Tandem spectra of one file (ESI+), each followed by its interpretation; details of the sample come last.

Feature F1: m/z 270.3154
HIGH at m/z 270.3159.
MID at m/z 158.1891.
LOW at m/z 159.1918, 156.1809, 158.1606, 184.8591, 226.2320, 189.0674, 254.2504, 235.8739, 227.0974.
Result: The ion is C18H40N+. This scan alone may not settle the call. RT 346 s.

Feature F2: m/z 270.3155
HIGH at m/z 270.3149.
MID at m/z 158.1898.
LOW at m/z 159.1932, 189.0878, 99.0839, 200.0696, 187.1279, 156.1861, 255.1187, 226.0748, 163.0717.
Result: [M]+ of C18H40N; best candidate, uncertain: Dimethyldioctylammonium, CCCCCCCC[N+](C)(C)CCCCCCCC. Class: Organonitrogen compounds. RT 346 s.
Peaks:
158.1898: C10H24N+
270.3149: C18H40N+ precursor
Candidates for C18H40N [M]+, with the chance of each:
Dimethyldioctylammonium, CCCCCCCC[N+](C)(C)CCCCCCCC: 58%
other: 42%

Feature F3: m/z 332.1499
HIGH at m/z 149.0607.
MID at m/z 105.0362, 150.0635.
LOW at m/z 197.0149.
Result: Best ion formula, uncertain: C18H22NO5+. This ion alone may not settle the call. RT 339 s.
Peaks:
149.0607: C9H9O2+

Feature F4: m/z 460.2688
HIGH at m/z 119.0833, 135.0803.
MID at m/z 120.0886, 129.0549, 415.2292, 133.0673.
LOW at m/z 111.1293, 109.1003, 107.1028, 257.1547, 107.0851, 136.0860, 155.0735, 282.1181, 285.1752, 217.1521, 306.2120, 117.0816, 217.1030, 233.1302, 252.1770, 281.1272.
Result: The ion is C26H38NO6+. Much of the strong signal is not assigned to this ion. RT 325 s.

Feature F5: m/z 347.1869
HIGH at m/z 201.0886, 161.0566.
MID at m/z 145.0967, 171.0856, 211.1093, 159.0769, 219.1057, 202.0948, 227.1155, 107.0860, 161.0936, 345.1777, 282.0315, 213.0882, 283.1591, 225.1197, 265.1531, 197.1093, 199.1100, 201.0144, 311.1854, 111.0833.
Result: Best ion formula, uncertain: C20H27O5+. This scan alone may not settle the call. Much of the strong signal is not assigned to this ion. RT 243 s.

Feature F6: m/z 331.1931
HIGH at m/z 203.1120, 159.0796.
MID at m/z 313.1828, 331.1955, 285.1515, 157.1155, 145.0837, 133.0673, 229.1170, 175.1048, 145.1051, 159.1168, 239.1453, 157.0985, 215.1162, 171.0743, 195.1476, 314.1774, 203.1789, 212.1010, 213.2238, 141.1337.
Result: Neutral losses: H2O to 313.1828, C2H6O to 285.1515. Fragments with one fitting formula: 159.1168 C12H15+. RT 274 s.

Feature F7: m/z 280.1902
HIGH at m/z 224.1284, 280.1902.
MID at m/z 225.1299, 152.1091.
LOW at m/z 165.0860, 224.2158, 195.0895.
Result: Likely formula C16H25NO3 ([M+H]+, ion C16H26NO3+). This scan alone may not settle the call. RT 359 s.
Peaks:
224.1284: C12H18NO3+
280.1902: C16H26NO3+ precursor

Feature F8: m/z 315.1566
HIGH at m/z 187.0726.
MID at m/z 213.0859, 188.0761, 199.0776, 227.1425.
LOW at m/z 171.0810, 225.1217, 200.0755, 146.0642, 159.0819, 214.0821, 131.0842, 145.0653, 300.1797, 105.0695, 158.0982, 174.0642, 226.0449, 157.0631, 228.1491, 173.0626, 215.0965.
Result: The ion is C19H23O4+. This scan alone may not settle the call. Much of the strong signal is not assigned to this ion. RT 280 s.

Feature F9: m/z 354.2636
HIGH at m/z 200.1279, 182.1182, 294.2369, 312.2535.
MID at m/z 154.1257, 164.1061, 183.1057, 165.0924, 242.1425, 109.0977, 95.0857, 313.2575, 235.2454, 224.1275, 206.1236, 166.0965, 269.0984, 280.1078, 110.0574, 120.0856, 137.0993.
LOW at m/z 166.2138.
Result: Likely formula C20H35NO4 ([M+H]+, ion C20H36NO4+). RT 367 s.
Peaks:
95.0857: C7H11+
164.1061: C10H14NO+
165.0924: C10H13O2+
182.1182: C10H16NO2+
183.1057: C13H13N+•
200.1279: C10H18NO3+
224.1275: C12H18NO3+
312.2535: C18H34NO3+

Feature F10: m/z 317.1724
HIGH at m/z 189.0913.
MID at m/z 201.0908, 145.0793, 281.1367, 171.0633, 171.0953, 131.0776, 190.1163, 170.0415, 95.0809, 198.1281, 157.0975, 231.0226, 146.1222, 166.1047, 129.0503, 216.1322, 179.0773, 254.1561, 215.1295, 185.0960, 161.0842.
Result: Best ion formula, uncertain: C19H25O4+. This scan alone may not settle the call. Much of the strong signal is not assigned to this ion. RT 265 s.

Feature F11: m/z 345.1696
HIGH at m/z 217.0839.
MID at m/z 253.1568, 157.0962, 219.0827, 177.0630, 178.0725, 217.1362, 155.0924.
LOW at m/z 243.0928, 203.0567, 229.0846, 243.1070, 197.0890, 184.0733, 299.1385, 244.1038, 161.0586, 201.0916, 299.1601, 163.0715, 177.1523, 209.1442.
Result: Likely formula C20H24O5 ([M+H]+, ion C20H25O5+). RT 273 s.

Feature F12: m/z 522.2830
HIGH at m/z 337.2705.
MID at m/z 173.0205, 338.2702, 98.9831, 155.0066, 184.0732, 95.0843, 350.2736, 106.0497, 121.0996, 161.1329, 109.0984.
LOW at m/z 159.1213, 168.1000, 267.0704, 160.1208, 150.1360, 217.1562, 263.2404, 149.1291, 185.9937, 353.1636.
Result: The ion is C24H45NO9P+. Class: Glycerophospholipids. RT 344 s.
Peaks:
95.0843: C7H11+
98.9831: H4O4P+
106.0497: C3H8NO3+
161.1329: C12H17+
173.0205: C3H10O6P+
184.0732: C5H15NO4P+
338.2702: C20H36NO3+

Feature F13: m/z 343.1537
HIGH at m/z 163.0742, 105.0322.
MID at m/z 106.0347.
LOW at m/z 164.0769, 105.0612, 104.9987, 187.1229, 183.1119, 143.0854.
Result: Best ion formula, uncertain: C20H23O5+. This scan alone may not settle the call. RT 375 s.

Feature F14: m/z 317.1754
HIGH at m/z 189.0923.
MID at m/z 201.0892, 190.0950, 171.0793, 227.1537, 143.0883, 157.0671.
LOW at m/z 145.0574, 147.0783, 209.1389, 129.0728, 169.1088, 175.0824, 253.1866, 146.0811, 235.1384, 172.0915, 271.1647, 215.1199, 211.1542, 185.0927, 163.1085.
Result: Likely formula C19H24O4 ([M+H]+, ion C19H25O4+). RT 264 s.
Peaks:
171.0793: C12H11O+
189.0923: C12H13O2+

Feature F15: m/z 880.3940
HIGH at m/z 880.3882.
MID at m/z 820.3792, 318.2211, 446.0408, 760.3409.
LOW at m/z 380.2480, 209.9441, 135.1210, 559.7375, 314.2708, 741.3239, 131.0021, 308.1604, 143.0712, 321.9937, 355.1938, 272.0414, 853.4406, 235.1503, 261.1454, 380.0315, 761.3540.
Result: Neutral losses: C2H4O2 to 820.3792. RT 353 s.

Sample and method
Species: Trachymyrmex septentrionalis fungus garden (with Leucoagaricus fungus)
Instrument: maXis
This injection: material: fungus garden; extract: dichloromethane-methanol 2:1; setting: Florida (colony collection site); latitude and longitude as deposited: 30.34 N, 84.25 W; health: healthy; method: UPLC C18 reversed phase, maXis Q-TOF, ESI positive
Project: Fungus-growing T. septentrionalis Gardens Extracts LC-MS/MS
Keywords: Trachymyrmex septentrionalis
